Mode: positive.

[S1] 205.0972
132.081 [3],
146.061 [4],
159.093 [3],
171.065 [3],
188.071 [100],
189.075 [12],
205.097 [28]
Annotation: [M+H]+ of C11H12N2O2, probably Tryptophan, NC(Cc1c[nH]c2ccccc12)C(=O)O. (p = 0.78). Elutes at 1.8 min.
Assigned peaks: m/z 205.097 C11H13N2O2+ precursor | m/z 188.071 C11H10NO2+ (NH3 lost)
Structure candidates for C11H12N2O2 [M+H]+, most likely first: Tryptophan, NC(Cc1c[nH]c2ccccc12)C(=O)O (0.78) | none of these (0.22)

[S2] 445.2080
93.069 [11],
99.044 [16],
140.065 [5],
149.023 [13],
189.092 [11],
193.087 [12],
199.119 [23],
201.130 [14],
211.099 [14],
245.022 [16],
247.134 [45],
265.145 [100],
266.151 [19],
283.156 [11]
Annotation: Ion C21H33O10+, likely [M+H]+ of C21H32O10; structure open. (p = 0.79). Elutes at 2.7 min.
Assigned peaks: m/z 266.151 C15H22O4+• | m/z 265.145 C15H21O4+ | m/z 247.134 C15H19O3+ | m/z 193.087 C11H13O3+ | m/z 149.023 C8H5O3+ | m/z 99.044 C5H7O2+ | m/z 93.069 C7H9+
Structure candidates for C21H32O10 [M+H]+, most likely first: dihydrophaseic acid 4-O-glucoside, CC(C=CC1(O)C2(C)COC1(C)CC(OC1OC(CO)C(O)C(O)C1O)C2)=CC(=O)O (0.13) | CC1C(=O)CC23CC(=O)OC2(CC(O)C3C)C1(C)COC1OC(CO)C(O)C(O)C1O (0.04) | none of these (0.83)

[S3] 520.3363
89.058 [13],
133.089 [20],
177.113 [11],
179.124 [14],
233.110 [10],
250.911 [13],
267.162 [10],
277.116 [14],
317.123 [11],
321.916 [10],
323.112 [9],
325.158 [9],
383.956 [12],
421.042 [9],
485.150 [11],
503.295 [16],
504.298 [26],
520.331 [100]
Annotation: Best ion formula, uncertain: C22H50NO12+. A better scan would help confirm this. Elutes at 2.9 min.

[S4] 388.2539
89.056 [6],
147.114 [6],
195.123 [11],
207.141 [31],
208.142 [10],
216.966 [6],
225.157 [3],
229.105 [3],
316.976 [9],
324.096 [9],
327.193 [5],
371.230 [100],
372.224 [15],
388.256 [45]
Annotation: [M+NH4]+ of C16H34O9, probably Octaethylene glycol, OCCOCCOCCOCCOCCOCCOCCOCCO. A better scan would help confirm this. (p = 0.85). Elutes at 2.6 min.
Assigned peaks: m/z 388.256 C16H38NO9+ precursor | m/z 372.224 C15H34NO9+ (CH4 lost) | m/z 371.230 C16H35O9+ (NH3 lost) | m/z 195.123 C8H19O5+
Structure candidates for C16H34O9 [M+NH4]+, most likely first: Octaethylene glycol, OCCOCCOCCOCCOCCOCCOCCOCCO (0.85) | none of these (0.15)

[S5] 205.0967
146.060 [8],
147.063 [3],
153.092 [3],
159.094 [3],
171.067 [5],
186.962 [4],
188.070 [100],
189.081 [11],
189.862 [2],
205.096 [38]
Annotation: [M+H]+ of C11H12N2O2, probably Tryptophan, NC(Cc1c[nH]c2ccccc12)C(=O)O. Likely class: Indoles and derivatives. (p = 0.80). Elutes at 1.7 min.
Assigned peaks: m/z 205.096 C11H13N2O2+ precursor | m/z 188.070 C11H10NO2+ (NH3 lost) | m/z 146.060 C9H8NO+ (C2H5NO lost)
Structure candidates for C11H12N2O2 [M+H]+, most likely first: Tryptophan, NC(Cc1c[nH]c2ccccc12)C(=O)O (0.80) | none of these (0.20)

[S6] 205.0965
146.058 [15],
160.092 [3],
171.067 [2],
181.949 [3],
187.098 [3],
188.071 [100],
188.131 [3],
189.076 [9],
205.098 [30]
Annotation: [M+H]+ of C11H12N2O2, probably Tryptophan, NC(Cc1c[nH]c2ccccc12)C(=O)O. A better scan would help confirm this. (p = 0.71). Elutes at 1.7 min.
Assigned peaks: m/z 205.098 C11H13N2O2+ precursor | m/z 188.071 C11H10NO2+ (NH3 lost)
Structure candidates for C11H12N2O2 [M+H]+, most likely first: Tryptophan, NC(Cc1c[nH]c2ccccc12)C(=O)O (0.71) | none of these (0.29)

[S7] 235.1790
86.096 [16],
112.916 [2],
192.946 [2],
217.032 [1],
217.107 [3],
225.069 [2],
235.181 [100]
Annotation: Best ion formula, uncertain: C14H23N2O+. (p = 0.69). Elutes at 2.4 min.
Assigned peaks: m/z 235.181 C14H23N2O+ precursor | m/z 86.096 C5H12N+

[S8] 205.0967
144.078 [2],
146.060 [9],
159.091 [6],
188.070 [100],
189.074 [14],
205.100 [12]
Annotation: [M+H]+ of C11H12N2O2, probably Tryptophan, NC(Cc1c[nH]c2ccccc12)C(=O)O. Likely class: Indoles and derivatives. (p = 0.82). Elutes at 1.8 min.
Assigned peaks: m/z 188.070 C11H10NO2+ (NH3 lost) | m/z 159.091 C10H11N2+ tryptophan immonium | m/z 146.060 C9H8NO+ (C2H5NO lost)
Structure candidates for C11H12N2O2 [M+H]+, most likely first: Tryptophan, NC(Cc1c[nH]c2ccccc12)C(=O)O (0.82) | none of these (0.18)

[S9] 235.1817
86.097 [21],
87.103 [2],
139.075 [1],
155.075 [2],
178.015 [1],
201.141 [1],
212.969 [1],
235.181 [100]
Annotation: Ion C14H23N2O+, likely [M+H]+ of C14H22N2O; structure open. A better scan would help confirm this. (p = 0.90). Elutes at 2.5 min.
Assigned peaks: m/z 235.181 C14H23N2O+ precursor | m/z 86.097 C5H12N+

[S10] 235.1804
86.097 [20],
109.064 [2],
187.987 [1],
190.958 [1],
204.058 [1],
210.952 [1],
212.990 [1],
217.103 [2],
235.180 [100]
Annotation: Ion C14H23N2O+, likely [M+H]+ of C14H22N2O; structure open. A better scan would help confirm this. (p = 0.92). Elutes at 2.5 min.
Assigned peaks: m/z 235.180 C14H23N2O+ precursor | m/z 109.064 C7H9O+ | m/z 86.097 C5H12N+

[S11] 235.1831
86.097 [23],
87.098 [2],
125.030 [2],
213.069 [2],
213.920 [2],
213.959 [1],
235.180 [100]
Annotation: Ion C14H23N2O+, likely [M+H]+ of C14H22N2O; structure open. (p = 0.80). Elutes at 1.9 min.
Assigned peaks: m/z 235.180 C14H23N2O+ precursor | m/z 86.097 C5H12N+

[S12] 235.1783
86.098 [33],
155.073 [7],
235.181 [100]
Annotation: Best ion formula, uncertain: C14H23N2O+. A better scan would help confirm this. Elutes at 2.4 min.

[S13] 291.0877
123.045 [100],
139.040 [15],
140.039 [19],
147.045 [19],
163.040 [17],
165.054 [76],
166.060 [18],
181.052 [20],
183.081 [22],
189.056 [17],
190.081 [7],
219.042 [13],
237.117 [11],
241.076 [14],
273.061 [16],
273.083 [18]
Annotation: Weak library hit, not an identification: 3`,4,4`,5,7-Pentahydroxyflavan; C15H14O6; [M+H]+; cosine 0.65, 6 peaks. No formula scored well. Fragments with one fitting formula: 123.045 C7H7O2+. Elutes at 2.3 min.

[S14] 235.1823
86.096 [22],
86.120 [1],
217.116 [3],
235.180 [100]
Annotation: Ion C14H23N2O+, likely [M+H]+ of C14H22N2O; structure open. A better scan would help confirm this. (p = 0.72). Elutes at 1.8 min.
Assigned peaks: m/z 235.180 C14H23N2O+ precursor | m/z 86.096 C5H12N+

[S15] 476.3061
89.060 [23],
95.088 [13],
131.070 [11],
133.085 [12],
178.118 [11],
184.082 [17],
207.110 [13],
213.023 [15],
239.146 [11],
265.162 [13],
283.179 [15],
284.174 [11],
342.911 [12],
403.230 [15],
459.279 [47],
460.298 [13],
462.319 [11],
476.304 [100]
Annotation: Best ion formula, uncertain: C20H46NO11+. Elutes at 2.8 min.

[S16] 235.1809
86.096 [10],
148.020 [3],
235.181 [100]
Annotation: Ion C14H23N2O+, likely [M+H]+ of C14H22N2O; structure open. A better scan would help confirm this. (p = 0.90). Elutes at 2.4 min.
Assigned peaks: m/z 235.181 C14H23N2O+ precursor | m/z 86.096 C5H12N+

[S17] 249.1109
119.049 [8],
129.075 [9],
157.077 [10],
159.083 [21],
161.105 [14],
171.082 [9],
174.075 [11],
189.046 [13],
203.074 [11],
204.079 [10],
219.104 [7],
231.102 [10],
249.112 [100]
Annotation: Best ion formula, uncertain: C14H17O4+. A better scan would help confirm this. Elutes at 2.9 min.

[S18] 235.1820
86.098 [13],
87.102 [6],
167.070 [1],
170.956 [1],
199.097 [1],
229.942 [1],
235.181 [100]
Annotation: The ion is C14H23N2O+. A better scan would help confirm this. Elutes at 2.5 min.

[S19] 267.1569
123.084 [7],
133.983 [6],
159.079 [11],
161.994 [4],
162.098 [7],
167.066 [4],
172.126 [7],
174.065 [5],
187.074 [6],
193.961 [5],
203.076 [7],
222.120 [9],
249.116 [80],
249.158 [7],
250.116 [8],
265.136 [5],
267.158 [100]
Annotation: Best ion formula, uncertain: C15H23O4+. A better scan would help confirm this. Elutes at 2.9 min.

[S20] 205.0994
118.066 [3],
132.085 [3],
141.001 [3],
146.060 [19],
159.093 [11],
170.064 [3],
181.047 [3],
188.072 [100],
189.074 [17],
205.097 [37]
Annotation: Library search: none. No formula scored well. Mass differences fit NH3 to 188.072, CH2O2 to 159.093. Elutes at 1.8 min.

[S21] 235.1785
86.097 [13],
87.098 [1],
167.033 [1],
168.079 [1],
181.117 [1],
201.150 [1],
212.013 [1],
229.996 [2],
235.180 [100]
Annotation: Ion C14H23N2O+, likely [M+H]+ of C14H22N2O; structure open. A better scan would help confirm this. (p = 0.79). Elutes at 2.5 min.
Assigned peaks: m/z 235.180 C14H23N2O+ precursor | m/z 86.097 C5H12N+

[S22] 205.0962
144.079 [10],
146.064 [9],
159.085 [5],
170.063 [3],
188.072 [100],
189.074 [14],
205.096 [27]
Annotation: Best ion formula, uncertain: C11H13N2O2+. A better scan would help confirm this. Elutes at 1.6 min.

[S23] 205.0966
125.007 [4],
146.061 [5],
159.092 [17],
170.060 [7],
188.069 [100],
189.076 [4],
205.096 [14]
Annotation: [M+H]+ of C11H12N2O2, probably Tryptophan, NC(Cc1c[nH]c2ccccc12)C(=O)O. (p = 0.78). Elutes at 1.7 min.
Assigned peaks: m/z 205.096 C11H13N2O2+ precursor | m/z 188.069 C11H10NO2+ (NH3 lost) | m/z 170.060 C11H8NO+ (H2O + NH3 lost) | m/z 159.092 C10H11N2+ tryptophan immonium | m/z 146.061 C9H8NO+ (C2H5NO lost)
Structure candidates for C11H12N2O2 [M+H]+, most likely first: Tryptophan, NC(Cc1c[nH]c2ccccc12)C(=O)O (0.78) | none of these (0.22)

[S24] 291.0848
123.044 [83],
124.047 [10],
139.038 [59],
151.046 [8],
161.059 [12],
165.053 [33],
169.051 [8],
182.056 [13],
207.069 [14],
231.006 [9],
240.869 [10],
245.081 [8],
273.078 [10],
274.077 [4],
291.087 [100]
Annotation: [M+H]+ of C15H14O6, probably epicatechin, Oc1cc(O)c2c(c1)OC(c1ccc(O)c(O)c1)C(O)C2. (p = 0.80). Elutes at 2.3 min.
Assigned peaks: m/z 291.087 C15H15O6+ precursor | m/z 245.081 C14H13O4+ (CH2O2 lost) | m/z 182.056 C9H10O4+• | m/z 169.051 C8H9O4+ | m/z 161.059 C10H9O2+ | m/z 139.038 C7H7O3+ | m/z 123.044 C7H7O2+
Structure candidates for C15H14O6 [M+H]+, most likely first: epicatechin, Oc1cc(O)c2c(c1)OC(c1ccc(O)c(O)c1)C(O)C2 (0.80) | none of these (0.20)

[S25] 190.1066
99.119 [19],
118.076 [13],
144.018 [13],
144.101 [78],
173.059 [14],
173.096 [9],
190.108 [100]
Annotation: Best ion formula, uncertain: C8H16NO4+. Likely class: Carboxylic acids and derivatives. (p = 0.86). Elutes at 2.3 min.
Assigned peaks: m/z 190.108 C8H16NO4+ precursor | m/z 144.101 C7H14NO2+ (CH2O2 lost)

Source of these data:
Organism or sample type: Homo sapiens
Instrument: maXis
Preparation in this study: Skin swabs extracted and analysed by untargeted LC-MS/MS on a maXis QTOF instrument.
Clinical group: psoriasis
Material: skin swab
Project: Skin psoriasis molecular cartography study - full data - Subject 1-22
Tags: Skin, Psoriasis
